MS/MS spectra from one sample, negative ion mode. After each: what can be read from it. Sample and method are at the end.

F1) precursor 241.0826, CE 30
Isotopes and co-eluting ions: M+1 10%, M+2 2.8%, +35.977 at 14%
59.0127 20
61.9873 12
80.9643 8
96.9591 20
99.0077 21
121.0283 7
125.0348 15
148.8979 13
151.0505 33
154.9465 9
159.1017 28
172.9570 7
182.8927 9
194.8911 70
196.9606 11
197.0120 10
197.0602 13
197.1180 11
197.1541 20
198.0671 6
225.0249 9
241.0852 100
Composition C10H13N2O5-; not identified further. Eluted at 55 s.

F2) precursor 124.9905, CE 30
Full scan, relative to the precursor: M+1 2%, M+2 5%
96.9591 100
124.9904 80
Losses from the precursor: C2H4 to 96.9591. Ion C2H5O4S-, likely [M-H]- of C2H6O4S; structure open. Estimated probability 0.85. Eluted at 56 s.
Candidates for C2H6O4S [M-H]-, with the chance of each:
  Isethionic acid, O=S(=O)(O)CCO (0.48)
  Ethyl sulfate, CCOS(=O)(=O)O (0.18)
  something else (0.34)

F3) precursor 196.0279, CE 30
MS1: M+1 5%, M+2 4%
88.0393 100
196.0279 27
Tentative composition C5H10NO5S-. Estimated probability 0.52. Eluted at 62 s.
Candidates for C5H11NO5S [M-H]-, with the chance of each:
  Tauropine, CC(NCCS(=O)(=O)O)C(=O)O (0.47)
  something else (0.53)

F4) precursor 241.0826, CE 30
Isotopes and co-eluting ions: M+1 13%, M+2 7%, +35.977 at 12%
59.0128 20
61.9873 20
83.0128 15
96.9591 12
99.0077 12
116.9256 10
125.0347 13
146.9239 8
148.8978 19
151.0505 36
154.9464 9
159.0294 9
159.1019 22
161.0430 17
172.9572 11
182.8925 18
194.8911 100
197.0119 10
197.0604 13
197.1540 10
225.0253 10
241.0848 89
Composition C10H13N2O5-; not identified further. Eluted at 58 s.

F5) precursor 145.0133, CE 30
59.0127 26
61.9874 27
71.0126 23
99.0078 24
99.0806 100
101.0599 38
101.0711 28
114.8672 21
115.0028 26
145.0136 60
Composition C5H5O5-; not identified further. The spectrum may be mixed. Eluted at 60 s.

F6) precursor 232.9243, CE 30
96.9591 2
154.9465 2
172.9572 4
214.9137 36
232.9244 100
Likely inorganic or metal-containing ion. Estimated probability 0.80. Eluted at 60 s.

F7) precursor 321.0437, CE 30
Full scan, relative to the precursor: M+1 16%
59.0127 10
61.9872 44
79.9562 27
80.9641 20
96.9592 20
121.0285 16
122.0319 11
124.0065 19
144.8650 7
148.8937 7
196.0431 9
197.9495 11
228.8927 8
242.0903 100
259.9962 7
Tentative composition C15H13O6S-. This scan alone may not settle the call. Much of the strong signal is not assigned to this ion. Eluted at 59 s.

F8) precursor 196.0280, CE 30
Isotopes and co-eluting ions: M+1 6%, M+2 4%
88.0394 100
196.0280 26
Tentative composition C5H10NO5S-. Estimated probability 0.52. Eluted at 55 s.
Candidates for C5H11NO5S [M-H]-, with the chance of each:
  Tauropine, CC(NCCS(=O)(=O)O)C(=O)O (0.47)
  something else (0.53)

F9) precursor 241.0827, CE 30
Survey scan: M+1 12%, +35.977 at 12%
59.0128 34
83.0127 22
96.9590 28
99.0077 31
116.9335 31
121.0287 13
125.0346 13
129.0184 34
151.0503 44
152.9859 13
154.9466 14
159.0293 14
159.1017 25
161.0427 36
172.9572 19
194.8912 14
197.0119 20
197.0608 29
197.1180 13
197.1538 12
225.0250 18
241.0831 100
Formula: undetermined. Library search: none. Eluted at 61 s.

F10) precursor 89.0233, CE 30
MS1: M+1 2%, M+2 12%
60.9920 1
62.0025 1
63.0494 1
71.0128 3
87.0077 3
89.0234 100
Losses from the precursor: H2O to 71.0128, C2H4 to 60.9920. Formula: undetermined. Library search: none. Eluted at 58 s.

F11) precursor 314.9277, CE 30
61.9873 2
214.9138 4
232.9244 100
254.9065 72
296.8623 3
Likely inorganic or metal-containing ion. Estimated probability 0.80. Eluted at 58 s.

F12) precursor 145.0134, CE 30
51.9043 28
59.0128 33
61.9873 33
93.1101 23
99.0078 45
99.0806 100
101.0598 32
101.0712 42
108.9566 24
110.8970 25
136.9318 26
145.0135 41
Losses from the precursor: CH2O2 to 99.0078, C3H2O3 to 59.0128. Tentative composition C5H5O5-. This scan alone may not settle the call. The spectrum may be mixed. Eluted at 56 s.

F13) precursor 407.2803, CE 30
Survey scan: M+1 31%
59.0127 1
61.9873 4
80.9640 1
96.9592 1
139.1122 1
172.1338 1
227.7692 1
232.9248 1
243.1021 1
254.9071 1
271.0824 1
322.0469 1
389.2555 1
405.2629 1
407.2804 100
Formula: undetermined. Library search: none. Eluted at 55 s.

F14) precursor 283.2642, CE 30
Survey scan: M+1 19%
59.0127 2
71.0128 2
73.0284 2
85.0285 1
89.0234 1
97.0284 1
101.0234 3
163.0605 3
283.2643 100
Formula: undetermined. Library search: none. Eluted at 62 s.

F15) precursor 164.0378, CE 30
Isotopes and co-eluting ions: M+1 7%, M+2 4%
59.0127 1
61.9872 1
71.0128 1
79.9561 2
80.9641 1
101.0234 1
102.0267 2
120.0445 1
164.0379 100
Tentative composition C5H10NO3S-. Estimated probability 0.62. Eluted at 58 s.

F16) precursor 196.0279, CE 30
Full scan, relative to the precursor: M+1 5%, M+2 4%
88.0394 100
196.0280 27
Tentative composition C5H10NO5S-. Estimated probability 0.52. Eluted at 59 s.
Candidates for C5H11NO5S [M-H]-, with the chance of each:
  Tauropine, CC(NCCS(=O)(=O)O)C(=O)O (0.47)
  something else (0.53)

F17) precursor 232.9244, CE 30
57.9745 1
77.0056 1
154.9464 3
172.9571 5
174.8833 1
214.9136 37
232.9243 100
Likely inorganic or metal-containing ion. Estimated probability 0.80. Eluted at 56 s.

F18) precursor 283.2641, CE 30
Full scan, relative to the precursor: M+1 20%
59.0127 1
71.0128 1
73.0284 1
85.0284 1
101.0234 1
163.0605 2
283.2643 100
Formula: undetermined. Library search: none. Eluted at 58 s.

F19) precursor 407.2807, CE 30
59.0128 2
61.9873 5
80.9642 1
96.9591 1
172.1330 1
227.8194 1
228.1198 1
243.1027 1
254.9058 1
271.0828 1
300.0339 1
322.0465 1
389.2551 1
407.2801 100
Tentative composition C24H39O5-. This scan alone may not settle the call. Eluted at 59 s.

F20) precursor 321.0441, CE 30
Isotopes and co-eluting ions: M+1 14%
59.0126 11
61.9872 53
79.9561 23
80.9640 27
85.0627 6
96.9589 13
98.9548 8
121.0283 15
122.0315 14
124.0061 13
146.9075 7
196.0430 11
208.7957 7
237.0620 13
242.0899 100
Tentative composition C15H13O6S-. This scan alone may not settle the call. Much of the strong signal is not assigned to this ion. Eluted at 56 s.

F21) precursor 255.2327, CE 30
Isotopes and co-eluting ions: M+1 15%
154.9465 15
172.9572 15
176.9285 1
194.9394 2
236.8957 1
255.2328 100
Ion C16H31O2-, likely [M-H]- of C16H32O2; structure open. Eluted at 63 s.

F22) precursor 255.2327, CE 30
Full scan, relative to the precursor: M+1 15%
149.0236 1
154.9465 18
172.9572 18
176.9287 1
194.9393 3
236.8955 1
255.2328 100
Ion C16H31O2-, likely [M-H]- of C16H32O2; structure open. Eluted at 59 s.

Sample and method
Sample origin: Mus musculus
Instrument: Thermo Q Exactive HF-X Orbitrap
Method: HILIC negative mode
Treatment: fed (control)
Genotype: wild type
Material: Liver
Extract: acetonitrile/methanol/water 4/4/2
Dataset: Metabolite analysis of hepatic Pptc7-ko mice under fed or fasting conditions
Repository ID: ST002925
